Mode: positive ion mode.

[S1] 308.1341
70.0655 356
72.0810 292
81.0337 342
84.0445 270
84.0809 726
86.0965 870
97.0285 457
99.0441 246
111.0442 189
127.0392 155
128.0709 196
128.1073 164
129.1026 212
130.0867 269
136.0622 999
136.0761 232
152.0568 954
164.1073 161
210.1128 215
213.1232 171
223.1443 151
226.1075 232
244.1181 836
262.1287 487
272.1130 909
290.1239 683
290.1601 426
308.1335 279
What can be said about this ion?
Composition C12H22NO8+; not identified further. A better scan would help confirm this. (p = 0.97). RT = 26 s.
Peaks: m/z 81.0337 C5H5O+; m/z 97.0285 C5H5O2+; m/z 99.0441 C5H7O2+; m/z 111.0442 C6H7O2+; m/z 127.0392 C6H7O3+; m/z 164.1073 C10H14NO+; m/z 210.1128 C11H16NO3+ loss of CH6O5; m/z 226.1075 C11H16NO4+ loss of CH6O4; m/z 244.1181 C11H18NO5+ loss of CH2O2 + H2O; m/z 262.1287 C11H20NO6+ loss of CH2O2; m/z 272.1130 C12H18NO6+ loss of 2 H2O; m/z 290.1239 C12H20NO7+ loss of H2O; m/z 308.1335 precursor

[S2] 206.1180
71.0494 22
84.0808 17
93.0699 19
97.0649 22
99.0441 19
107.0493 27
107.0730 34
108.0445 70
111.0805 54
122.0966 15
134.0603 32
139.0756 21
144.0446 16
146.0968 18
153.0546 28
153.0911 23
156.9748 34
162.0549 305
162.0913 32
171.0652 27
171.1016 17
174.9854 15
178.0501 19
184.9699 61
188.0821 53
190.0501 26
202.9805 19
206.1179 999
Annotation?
Composition C12H16NO2+; not identified further. A better scan would help confirm this. (p = 0.92). RT = 43 s.
Peaks: m/z 71.0494 C4H7O+; m/z 84.0808 C5H10N+; m/z 93.0699 C7H9+; m/z 97.0649 C6H9O+; m/z 99.0441 C5H7O2+; m/z 107.0493 C7H7O+ loss of C5H9NO; m/z 107.0730 C7H9N+•; m/z 108.0445 C6H6NO+ loss of C6H10O; m/z 111.0805 C7H11O+ loss of C5H5NO; m/z 122.0966 C8H12N+ loss of C4H4O2; m/z 134.0603 C8H8NO+ loss of C4H8O; m/z 139.0756 C8H11O2+ loss of C4H5N; m/z 144.0446 C9H6NO+ loss of C3H10O; m/z 146.0968 C10H12N+ loss of C2H4O2; m/z 153.0911 C9H13O2+ loss of C3H3N; m/z 162.0549 C9H8NO2+ loss of C3H8; m/z 162.0913 C10H12NO+ loss of C2H4O; m/z 206.1179 precursor

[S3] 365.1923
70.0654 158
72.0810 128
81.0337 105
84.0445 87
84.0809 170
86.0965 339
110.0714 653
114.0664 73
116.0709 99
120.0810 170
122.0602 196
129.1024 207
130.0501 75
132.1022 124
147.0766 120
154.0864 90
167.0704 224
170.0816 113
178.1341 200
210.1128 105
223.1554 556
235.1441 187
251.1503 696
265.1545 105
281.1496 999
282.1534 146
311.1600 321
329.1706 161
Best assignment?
Ion formula probably C15H29N2O8+. (p = 0.52). RT = 37 s.
Peaks: m/z 70.0654 C4H8N+; m/z 72.0810 C4H10N+; m/z 81.0337 C5H5O+; m/z 84.0445 C4H6NO+; m/z 84.0809 C5H10N+; m/z 86.0965 C5H12N+; m/z 116.0709 C5H10NO2+; m/z 120.0810 C8H10N+; m/z 122.0602 C7H8NO+; m/z 129.1024 C6H13N2O+; m/z 130.0501 C5H8NO3+; m/z 132.1022 C6H14NO2+; m/z 147.0766 C5H11N2O3+; m/z 154.0864 C8H12NO2+; m/z 167.0704 C9H11O3+; m/z 170.0816 C8H12NO3+; m/z 235.1441 C13H19N2O2+; m/z 251.1503 C11H23O6+; m/z 265.1545 C14H21N2O3+; m/z 281.1496 C14H21N2O4+ loss of CH8O4; m/z 311.1600 C15H23N2O5+ loss of 3 H2O; m/z 329.1706 C15H25N2O6+ loss of 2 H2O

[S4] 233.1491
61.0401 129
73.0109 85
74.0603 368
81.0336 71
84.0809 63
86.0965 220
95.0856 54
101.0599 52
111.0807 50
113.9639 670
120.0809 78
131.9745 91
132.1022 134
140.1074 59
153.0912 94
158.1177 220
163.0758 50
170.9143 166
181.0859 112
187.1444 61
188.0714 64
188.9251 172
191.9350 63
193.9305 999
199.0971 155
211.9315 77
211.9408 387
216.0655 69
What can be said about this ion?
Ion C10H21N2O4+, likely [M+H]+ of C10H20N2O4; structure open. Some main peaks are unassigned, so the spectrum may be mixed. RT = 90 s

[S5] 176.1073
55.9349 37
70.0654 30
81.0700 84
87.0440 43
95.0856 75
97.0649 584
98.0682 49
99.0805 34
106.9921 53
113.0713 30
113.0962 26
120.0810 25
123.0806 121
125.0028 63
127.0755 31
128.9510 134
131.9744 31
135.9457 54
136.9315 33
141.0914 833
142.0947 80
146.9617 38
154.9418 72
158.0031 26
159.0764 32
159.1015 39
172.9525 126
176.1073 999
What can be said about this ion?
Ion formula probably C11H14NO+. Possibly formed in the source. RT = 78 s

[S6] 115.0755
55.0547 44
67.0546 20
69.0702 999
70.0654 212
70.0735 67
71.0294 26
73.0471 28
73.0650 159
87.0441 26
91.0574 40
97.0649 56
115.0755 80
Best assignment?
Losses from the precursor: C2H2O to 73.0650, CH2O2 to 69.0702. By mass alone: 97.0649 C6H9O+, 73.0650 C4H9O+, 70.0654 C4H8N+, 69.0702 C5H9+. Commonly read as 70.0654 (proline immonium), though other structures fit. Formula: undetermined. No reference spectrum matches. RT = 52 s

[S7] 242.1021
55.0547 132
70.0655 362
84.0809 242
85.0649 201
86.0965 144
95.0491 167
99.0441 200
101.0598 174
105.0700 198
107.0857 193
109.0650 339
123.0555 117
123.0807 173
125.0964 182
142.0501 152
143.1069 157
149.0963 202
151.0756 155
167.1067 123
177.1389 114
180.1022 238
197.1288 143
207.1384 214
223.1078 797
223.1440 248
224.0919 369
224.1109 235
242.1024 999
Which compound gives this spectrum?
Ion formula probably C11H16NO5+. (p = 0.86). RT = 122 s.
Peaks: m/z 55.0547 C4H7+; m/z 70.0655 C4H8N+; m/z 84.0809 C5H10N+; m/z 85.0649 C5H9O+; m/z 86.0965 C5H12N+; m/z 95.0491 C6H7O+; m/z 99.0441 C5H7O2+; m/z 101.0598 C5H9O2+; m/z 105.0700 C8H9+; m/z 107.0857 C8H11+; m/z 109.0650 C7H9O+; m/z 123.0807 C8H11O+; m/z 125.0964 C8H13O+; m/z 142.0501 C6H8NO3+; m/z 143.1069 C8H15O2+ loss of C3HNO3; m/z 149.0963 C10H13O+ loss of CH3NO4; m/z 151.0756 C9H11O2+ loss of C2H5NO3; m/z 167.1067 C10H15O2+ loss of CHNO3; m/z 180.1022 C10H14NO2+ loss of CH2O3; m/z 224.0919 C11H14NO4+ loss of H2O; m/z 242.1024 precursor

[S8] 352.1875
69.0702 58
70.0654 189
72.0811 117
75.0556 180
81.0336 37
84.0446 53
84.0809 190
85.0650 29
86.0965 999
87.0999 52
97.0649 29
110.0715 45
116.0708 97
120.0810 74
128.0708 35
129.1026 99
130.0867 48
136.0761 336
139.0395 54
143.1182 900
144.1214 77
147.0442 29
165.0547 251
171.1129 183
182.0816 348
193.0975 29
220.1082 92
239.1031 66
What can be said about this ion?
Tentatively Gly-Ile-Tyr, CCC(C)C(NC(=O)CN)C(=O)NC(Cc1ccc(O)cc1)C(=O)O or a related isomer (C17H25N3O5, [M+H]+). (p = 0.51). RT = 128 s.
Peaks: m/z 69.0702 C5H9+; m/z 70.0654 C4H8N+; m/z 72.0811 C4H10N+; m/z 75.0556 C2H7N2O+; m/z 84.0446 C4H6NO+; m/z 84.0809 C5H10N+; m/z 86.0965 C5H12N+; m/z 110.0715 C5H8N3+; m/z 116.0708 C5H10NO2+; m/z 120.0810 C8H10N+; m/z 129.1026 C6H13N2O+; m/z 130.0867 C6H12NO2+; m/z 136.0761 C8H10NO+; m/z 139.0395 C7H7O3+; m/z 143.1182 C7H15N2O+; m/z 165.0547 C9H9O3+; m/z 171.1129 C8H15N2O2+; m/z 182.0816 C9H12NO3+; m/z 220.1082 C11H14N3O2+; m/z 239.1031 C11H15N2O4+
Ranked candidates for C17H25N3O5 [M+H]+: Gly-Leu-Tyr, CC(C)CC(NC(=O)CN)C(=O)NC(Cc1ccc(O)cc1)C(=O)O (7%); Gly-Ile-Tyr, CCC(C)C(NC(=O)CN)C(=O)NC(Cc1ccc(O)cc1)C(=O)O (6%); Ile-Gly-Tyr, CCC(C)C(N)C(=O)NCC(=O)NC(Cc1ccc(O)cc1)C(=O)O (6%); Leu-Gly-Tyr, CC(C)CC(N)C(=O)NCC(=O)NC(Cc1ccc(O)cc1)C(=O)O (5%); none of these (76%)

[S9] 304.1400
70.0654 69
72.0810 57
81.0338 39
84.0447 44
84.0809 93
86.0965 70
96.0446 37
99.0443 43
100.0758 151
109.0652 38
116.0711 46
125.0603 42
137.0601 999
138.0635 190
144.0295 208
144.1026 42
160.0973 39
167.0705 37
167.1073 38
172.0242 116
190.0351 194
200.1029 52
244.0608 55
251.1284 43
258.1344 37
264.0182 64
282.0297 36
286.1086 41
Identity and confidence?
By mass alone: 144.0295 C5H6NO4+, 137.0601 C8H9O2+, 100.0758 C5H10NO+, 86.0965 C5H12N+, 84.0809 C5H10N+, 72.0810 C4H10N+, 70.0654 C4H8N+. Tentative formulas, best first: C14H26NO2S2+ (score 0.29, explains 63%); C13H22NO7+ (score 0.20, explains 75%). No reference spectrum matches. RT = 118 s

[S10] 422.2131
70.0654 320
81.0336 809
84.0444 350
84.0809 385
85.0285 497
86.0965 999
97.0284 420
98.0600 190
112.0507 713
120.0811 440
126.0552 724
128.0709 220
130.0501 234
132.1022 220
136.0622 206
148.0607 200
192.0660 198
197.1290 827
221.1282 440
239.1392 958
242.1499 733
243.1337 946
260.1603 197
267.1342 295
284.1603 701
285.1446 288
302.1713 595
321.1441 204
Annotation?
Ion C17H32N3O9+, likely [M+H]+ of C17H31N3O9; structure open. (p = 0.77). RT = 59 s.
Peaks: m/z 70.0654 C4H8N+; m/z 81.0336 C5H5O+; m/z 84.0444 C4H6NO+; m/z 84.0809 C5H10N+; m/z 85.0285 C4H5O2+; m/z 86.0965 C5H12N+; m/z 97.0284 C5H5O2+; m/z 98.0600 C5H8NO+; m/z 112.0507 C4H6N3O+; m/z 120.0811 C8H10N+; m/z 126.0552 C6H8NO2+; m/z 128.0709 C6H10NO2+; m/z 130.0501 C5H8NO3+; m/z 132.1022 C6H14NO2+; m/z 148.0607 C5H10NO4+; m/z 192.0660 C10H10NO3+; m/z 197.1290 C10H17N2O2+; m/z 221.1282 C12H17N2O2+; m/z 239.1392 C12H19N2O3+; m/z 242.1499 C11H20N3O3+; m/z 243.1337 C11H19N2O4+; m/z 260.1603 C11H22N3O4+; m/z 284.1603 C13H22N3O4+; m/z 285.1446 C13H21N2O5+; m/z 302.1713 C13H24N3O5+; m/z 321.1441 C16H21N2O5+

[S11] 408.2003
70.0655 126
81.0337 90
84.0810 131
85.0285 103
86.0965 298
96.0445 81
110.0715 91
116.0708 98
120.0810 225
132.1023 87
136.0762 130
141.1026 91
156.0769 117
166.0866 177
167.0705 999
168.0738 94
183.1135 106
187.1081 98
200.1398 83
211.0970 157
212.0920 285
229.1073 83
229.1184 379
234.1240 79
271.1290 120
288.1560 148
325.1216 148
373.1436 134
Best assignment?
By mass alone: 166.0866 C9H12NO2+, 156.0769 C6H10N3O2+, 141.1026 C7H13N2O+, 136.0762 C8H10NO+, 132.1023 C6H14NO2+, 120.0810 C8H10N+, 116.0708 C5H10NO2+, 110.0715 C5H8N3+, 96.0445 C5H6NO+, 86.0965 C5H12N+, 85.0285 C4H5O2+, 84.0810 C5H10N+, 81.0337 C5H5O+, 70.0655 C4H8N+. Commonly read as 120.0810 (phenylalanine immonium), 86.0965 (leucine or isoleucine immonium), though other structures fit. Formula: undetermined. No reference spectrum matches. RT = 56 s

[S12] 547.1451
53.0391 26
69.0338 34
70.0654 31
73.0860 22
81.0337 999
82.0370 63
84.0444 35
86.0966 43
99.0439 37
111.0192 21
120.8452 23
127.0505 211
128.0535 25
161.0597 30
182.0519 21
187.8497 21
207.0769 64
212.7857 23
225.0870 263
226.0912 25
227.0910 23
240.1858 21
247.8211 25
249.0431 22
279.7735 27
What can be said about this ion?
[M+H]+ of C20H27N4O12P; best candidate, uncertain: Cc1cn(C2CC(O)C(COP(=O)(O)OC3CC(n4cc(C)c(=O)[nH]c4=O)OC3CO)O2)c(=O)[nH]c1=O. (p = 0.53). RT = 90 s.
Peaks: m/z 81.0337 C5H5O+; m/z 86.0966 C5H12N+; m/z 127.0505 C5H7N2O2+; m/z 207.0769 C10H11N2O3+; m/z 225.0870 C10H13N2O4+

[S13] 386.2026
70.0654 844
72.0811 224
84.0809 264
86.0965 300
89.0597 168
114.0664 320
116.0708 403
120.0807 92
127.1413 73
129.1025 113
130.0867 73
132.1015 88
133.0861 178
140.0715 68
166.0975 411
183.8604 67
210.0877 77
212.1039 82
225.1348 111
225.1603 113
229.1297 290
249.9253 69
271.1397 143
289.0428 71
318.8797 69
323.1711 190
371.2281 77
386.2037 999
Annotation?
Ion formula probably C16H28N5O6+. Likely class: Carboxylic acids and derivatives. (p = 0.70). RT = 100 s.
Peaks: m/z 70.0654 C4H8N+; m/z 72.0811 C4H10N+; m/z 84.0809 C5H10N+; m/z 86.0965 C5H12N+; m/z 89.0597 C4H9O2+; m/z 114.0664 C4H8N3O+; m/z 116.0708 C5H10NO2+; m/z 120.0807 C8H10N+; m/z 129.1025 C6H13N2O+; m/z 130.0867 C6H12NO2+; m/z 132.1015 C6H14NO2+; m/z 133.0861 C6H13O3+; m/z 140.0715 C7H10NO2+; m/z 166.0975 C8H12N3O+; m/z 210.0877 C9H12N3O3+; m/z 212.1039 C9H14N3O3+; m/z 225.1348 C10H17N4O2+; m/z 225.1603 C12H21N2O2+; m/z 229.1297 C9H17N4O3+; m/z 271.1397 C11H19N4O4+; m/z 323.1711 C15H23N4O4+ loss of CH5NO2; m/z 386.2037 precursor

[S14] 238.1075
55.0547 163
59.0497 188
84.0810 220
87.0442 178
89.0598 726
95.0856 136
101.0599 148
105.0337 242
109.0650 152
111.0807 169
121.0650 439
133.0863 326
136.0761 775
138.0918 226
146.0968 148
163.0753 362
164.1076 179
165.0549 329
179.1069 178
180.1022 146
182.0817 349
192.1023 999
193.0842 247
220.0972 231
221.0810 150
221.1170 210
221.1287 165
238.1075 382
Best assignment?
Likely 3-(4-hydroxyphenyl)-2-(propanoylamino)propanoic acid, CCC(=O)NC(Cc1ccc(O)cc1)C(=O)O (C12H15NO4, [M+H]+). Likely class: Carboxylic acids and derivatives. (p = 0.75). RT = 128 s.
Peaks: m/z 55.0547 C4H7+; m/z 59.0497 C3H7O+; m/z 84.0810 C5H10N+; m/z 87.0442 C4H7O2+; m/z 89.0598 C4H9O2+; m/z 95.0856 C7H11+; m/z 101.0599 C5H9O2+; m/z 105.0337 C7H5O+; m/z 109.0650 C7H9O+ (piece *Cc1ccc(O)cc1); m/z 111.0807 C7H11O+; m/z 121.0650 C8H9O+; m/z 133.0863 C6H13O3+; m/z 136.0761 C8H10NO+ tyrosine immonium; m/z 138.0918 C8H12NO+; m/z 146.0968 C10H12N+ loss of C2H4O4; m/z 163.0753 C10H11O2+ loss of C2H5NO2; m/z 164.1076 C10H14NO+ loss of C2H2O3; m/z 165.0549 C9H9O3+ (piece *C(Cc1ccc(O)cc1)C(=O)O); m/z 179.1069 C11H15O2+ loss of CHNO2; m/z 180.1022 C10H14NO2+ loss of C2H2O2; m/z 182.0817 C9H12NO3+ (piece *NC(Cc1ccc(O)cc1)C(=O)O); m/z 192.1023 C11H14NO2+ loss of CH2O2; m/z 220.0972 C12H14NO3+ loss of H2O; m/z 221.0810 C12H13O4+ loss of NH3; m/z 238.1075 precursor
Ranked candidates for C12H15NO4 [M+H]+: 3-(4-hydroxyphenyl)-2-(propanoylamino)propanoic acid, CCC(=O)NC(Cc1ccc(O)cc1)C(=O)O (75%); [2-(4-hydroxyphenyl)-1-(propanoylamino)ethyl] formate, CCC(=O)NC(Cc1ccc(O)cc1)OC=O (4%); none of these (21%)

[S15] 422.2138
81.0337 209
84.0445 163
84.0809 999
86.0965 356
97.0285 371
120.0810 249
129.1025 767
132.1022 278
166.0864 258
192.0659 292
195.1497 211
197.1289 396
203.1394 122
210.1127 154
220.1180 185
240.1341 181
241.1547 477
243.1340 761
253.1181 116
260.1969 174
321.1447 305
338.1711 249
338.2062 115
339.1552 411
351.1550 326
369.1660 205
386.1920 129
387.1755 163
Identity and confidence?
Ion formula probably C17H32N3O9+. Another ion of the same compound would help confirm this. (p = 0.80). RT = 33 s.
Peaks: m/z 81.0337 C5H5O+; m/z 84.0445 C4H6NO+; m/z 84.0809 C5H10N+; m/z 86.0965 C5H12N+; m/z 97.0285 C5H5O2+; m/z 120.0810 C8H10N+; m/z 129.1025 C6H13N2O+; m/z 132.1022 C6H14NO2+; m/z 166.0864 C9H12NO2+; m/z 192.0659 C10H10NO3+; m/z 195.1497 C11H19N2O+; m/z 197.1289 C10H17N2O2+; m/z 203.1394 C9H19N2O3+; m/z 210.1127 C11H16NO3+; m/z 220.1180 C9H18NO5+; m/z 240.1341 C11H18N3O3+; m/z 241.1547 C12H21N2O3+; m/z 243.1340 C11H19N2O4+; m/z 260.1969 C12H26N3O3+; m/z 321.1447 C16H21N2O5+; m/z 338.1711 C16H24N3O5+ loss of CH8O4; m/z 339.1552 C16H23N2O6+ loss of CH9NO3; m/z 351.1550 C17H23N2O6+ loss of H9NO3; m/z 369.1660 C17H25N2O7+ loss of 2 H2O + NH3; m/z 386.1920 C17H28N3O7+ loss of 2 H2O; m/z 387.1755 C17H27N2O8+ loss of H2O + NH3

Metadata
Source: Homo sapiens
Instrument: Q Exactive
Study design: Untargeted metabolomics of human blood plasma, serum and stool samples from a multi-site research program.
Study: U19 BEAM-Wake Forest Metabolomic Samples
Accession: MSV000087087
